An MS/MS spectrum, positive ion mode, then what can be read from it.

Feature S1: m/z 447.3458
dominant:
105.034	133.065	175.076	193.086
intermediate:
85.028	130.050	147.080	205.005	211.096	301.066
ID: Tentative composition C28H47O4+. A better scan would help confirm this. (p = 0.79). Retention 1.4 min.
Assigned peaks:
- m/z 211.096 C11H15O4+
- m/z 193.086 C11H13O3+
- m/z 175.076 C11H11O2+
- m/z 147.080 C10H11O+
- m/z 133.065 C9H9O+
- m/z 105.034 C7H5O+
- m/z 85.028 C4H5O2+

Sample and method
Organism: Homo sapiens
MS platform: Q Exactive
Study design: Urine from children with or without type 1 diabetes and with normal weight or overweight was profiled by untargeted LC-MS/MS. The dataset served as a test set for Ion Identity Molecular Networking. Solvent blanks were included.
This injection: method: C18 RP-UHPLC, positive mode, Q Exactive; material: urine; clinical group: no diabetes, overweight
Study: IIN - Seed Urine Data
MassIVE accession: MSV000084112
